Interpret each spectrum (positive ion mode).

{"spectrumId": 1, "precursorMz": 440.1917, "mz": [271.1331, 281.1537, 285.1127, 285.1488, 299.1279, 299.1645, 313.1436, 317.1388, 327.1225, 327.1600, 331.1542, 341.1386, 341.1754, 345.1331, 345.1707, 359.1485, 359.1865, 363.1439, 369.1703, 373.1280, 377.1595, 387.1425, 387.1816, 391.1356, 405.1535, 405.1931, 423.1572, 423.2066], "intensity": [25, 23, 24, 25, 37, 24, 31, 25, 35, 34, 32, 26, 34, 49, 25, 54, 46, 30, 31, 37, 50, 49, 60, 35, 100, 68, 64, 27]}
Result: Ion C21H30NO9+, likely [M+NH4]+ of C21H26O9; structure open. tR 361 s.
Annotated peaks: 377.1595 C20H25O7+; 373.1280 C20H21O7+; 363.1439 C19H23O7+; 359.1485 C20H23O6+; 345.1707 C20H25O5+; 345.1331 C19H21O6+; 341.1386 C20H21O5+; 331.1542 C19H23O5+; 327.1600 C20H23O4+; 327.1225 C19H19O5+; 317.1388 C18H21O5+; 313.1436 C19H21O4+; 299.1645 C19H23O3+; 299.1279 C18H19O4+; 285.1488 C18H21O3+; 281.1537 C19H21O2+; 271.1331 C17H19O3+

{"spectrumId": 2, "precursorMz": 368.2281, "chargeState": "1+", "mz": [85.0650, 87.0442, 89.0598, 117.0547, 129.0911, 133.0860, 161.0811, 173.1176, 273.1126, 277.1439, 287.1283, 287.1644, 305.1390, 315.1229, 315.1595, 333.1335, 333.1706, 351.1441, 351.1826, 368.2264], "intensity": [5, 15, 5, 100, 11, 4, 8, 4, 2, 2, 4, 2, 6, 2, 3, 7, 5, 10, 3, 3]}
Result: Tentatively C=CCOCCOCCOCCOCCOCCOCC(=O)OC or a related isomer (C16H30O8, [M+NH4]+). Class: Carboxylic acids and derivatives. tR 347 s.
Possible structures for C16H30O8 [M+NH4]+ (probability): C=CCOCCOCCOCCOCCOCCOCC(=O)OC 37%; other 63%
Annotated peaks: 368.2264 C16H34NO8+ precursor; 161.0811 C7H13O4+; 129.0911 C7H13O2+; 117.0547 C5H9O3+; 89.0598 C4H9O2+; 87.0442 C4H7O2+; 85.0650 C5H9O+

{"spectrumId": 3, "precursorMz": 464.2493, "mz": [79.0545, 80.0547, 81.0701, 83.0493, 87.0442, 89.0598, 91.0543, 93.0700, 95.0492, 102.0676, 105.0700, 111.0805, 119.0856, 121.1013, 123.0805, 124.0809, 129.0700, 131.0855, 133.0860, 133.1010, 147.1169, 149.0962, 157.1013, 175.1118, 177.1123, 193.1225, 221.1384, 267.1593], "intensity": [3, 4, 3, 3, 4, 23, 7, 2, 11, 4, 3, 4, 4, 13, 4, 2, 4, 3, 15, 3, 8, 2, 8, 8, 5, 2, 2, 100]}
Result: Ion C21H38NO10+, likely [M+NH4]+ of C21H34O10; structure open. tR 352 s.
Annotated peaks: 267.1593 C15H23O4+; 177.1123 C8H17O4+; 175.1118 C12H15O+; 157.1013 C12H13+; 147.1169 C11H15+; 133.0860 C6H13O3+; 121.1013 C9H13+; 119.0856 C9H11+; 95.0492 C6H7O+; 91.0543 C7H7+; 89.0598 C4H9O2+

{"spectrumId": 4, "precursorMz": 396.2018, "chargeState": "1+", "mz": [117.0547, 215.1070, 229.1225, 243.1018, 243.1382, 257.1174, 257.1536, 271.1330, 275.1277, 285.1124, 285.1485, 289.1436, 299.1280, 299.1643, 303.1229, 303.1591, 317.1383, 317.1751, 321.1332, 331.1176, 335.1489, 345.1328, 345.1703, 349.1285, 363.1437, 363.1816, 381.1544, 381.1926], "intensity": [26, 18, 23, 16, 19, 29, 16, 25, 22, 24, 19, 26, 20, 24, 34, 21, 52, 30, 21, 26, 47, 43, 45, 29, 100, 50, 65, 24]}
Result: Ion C20H30NO7+, likely [M+NH4]+ of C20H26O7; structure open. tR 350 s.
Annotated peaks: 335.1489 C18H23O6+; 321.1332 C17H21O6+; 317.1751 C19H25O4+; 317.1383 C18H21O5+; 303.1591 C18H23O4+; 303.1229 C17H19O5+; 299.1643 C19H23O3+; 299.1280 C18H19O4+; 289.1436 C17H21O4+; 285.1485 C18H21O3+; 285.1124 C17H17O4+; 275.1277 C16H19O4+; 271.1330 C17H19O3+; 257.1536 C17H21O2+; 243.1382 C16H19O2+; 229.1225 C15H17O2+; 215.1070 C14H15O2+; 117.0547 C5H9O3+

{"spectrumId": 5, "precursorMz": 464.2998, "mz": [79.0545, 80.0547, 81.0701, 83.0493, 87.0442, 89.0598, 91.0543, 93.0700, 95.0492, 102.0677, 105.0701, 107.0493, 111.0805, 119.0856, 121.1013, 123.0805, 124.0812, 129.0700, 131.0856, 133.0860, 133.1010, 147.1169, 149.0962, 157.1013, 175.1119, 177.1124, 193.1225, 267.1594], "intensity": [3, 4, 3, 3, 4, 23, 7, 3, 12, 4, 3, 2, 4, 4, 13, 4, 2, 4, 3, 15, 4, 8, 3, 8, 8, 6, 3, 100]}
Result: Candidate ion formulas, none certain: C26H42NO6+ (score 0.36, explains 97%). By mass alone: 157.1013 C12H13+, 147.1169 C11H15+, 133.0860 C6H13O3+, 121.1013 C9H13+, 95.0492 C6H7O+, 91.0543 C7H7+, 89.0598 C4H9O2+. tR 353 s.

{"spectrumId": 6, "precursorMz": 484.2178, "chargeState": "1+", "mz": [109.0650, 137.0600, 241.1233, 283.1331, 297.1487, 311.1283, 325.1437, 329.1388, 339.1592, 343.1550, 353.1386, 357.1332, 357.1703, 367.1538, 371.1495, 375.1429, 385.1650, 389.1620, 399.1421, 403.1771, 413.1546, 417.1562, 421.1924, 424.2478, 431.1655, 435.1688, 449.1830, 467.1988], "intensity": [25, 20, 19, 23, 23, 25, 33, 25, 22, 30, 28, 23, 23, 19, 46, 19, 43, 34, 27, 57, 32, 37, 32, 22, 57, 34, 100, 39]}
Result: Ion C23H34NO10+, likely [M+NH4]+ of C23H30O10; structure open. tR 346 s.

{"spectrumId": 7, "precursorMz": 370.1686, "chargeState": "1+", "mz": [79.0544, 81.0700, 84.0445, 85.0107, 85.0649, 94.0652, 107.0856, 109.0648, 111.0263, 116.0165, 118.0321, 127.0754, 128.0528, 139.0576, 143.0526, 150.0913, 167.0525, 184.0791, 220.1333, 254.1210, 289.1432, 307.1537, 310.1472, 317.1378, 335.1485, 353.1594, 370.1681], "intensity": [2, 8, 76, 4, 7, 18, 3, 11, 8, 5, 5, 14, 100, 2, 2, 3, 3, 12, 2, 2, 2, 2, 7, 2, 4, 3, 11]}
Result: Ion C18H28NO5S+, likely [M+H]+ of C18H27NO5S; structure open. tR 351 s.
Annotated peaks: 370.1681 C18H28NO5S+ precursor; 310.1472 C16H24NO3S+; 184.0791 C9H14NOS+; 128.0528 C6H10NS+; 127.0754 C7H11O2+; 118.0321 C4H8NOS+; 116.0165 C4H6NOS+; 111.0263 C6H7S+; 109.0648 C7H9O+; 94.0652 C6H8N+; 85.0649 C5H9O+; 85.0107 C4H5S+; 84.0445 C4H6NO+; 81.0700 C6H9+

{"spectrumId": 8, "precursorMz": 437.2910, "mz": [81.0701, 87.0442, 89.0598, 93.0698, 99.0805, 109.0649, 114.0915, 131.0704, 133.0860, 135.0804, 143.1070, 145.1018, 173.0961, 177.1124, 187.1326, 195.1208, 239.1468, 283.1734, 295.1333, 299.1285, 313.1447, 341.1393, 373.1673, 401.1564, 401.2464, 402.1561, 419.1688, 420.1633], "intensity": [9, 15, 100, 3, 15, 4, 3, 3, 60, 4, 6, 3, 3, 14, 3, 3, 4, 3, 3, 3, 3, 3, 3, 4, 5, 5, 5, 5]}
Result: Candidate ion formulas, none certain: C25H41O6+ (score 0.10, explains 66%). By mass alone: 143.1070 C8H15O2+, 133.0860 C6H13O3+, 99.0805 C6H11O+, 89.0598 C4H9O2+, 87.0442 C4H7O2+, 81.0701 C6H9+. tR 348 s.

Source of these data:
Source given for the study: Ocean Environmental Samples
MS platform: Q Exactive
Run details: method: Q Exactive
Study: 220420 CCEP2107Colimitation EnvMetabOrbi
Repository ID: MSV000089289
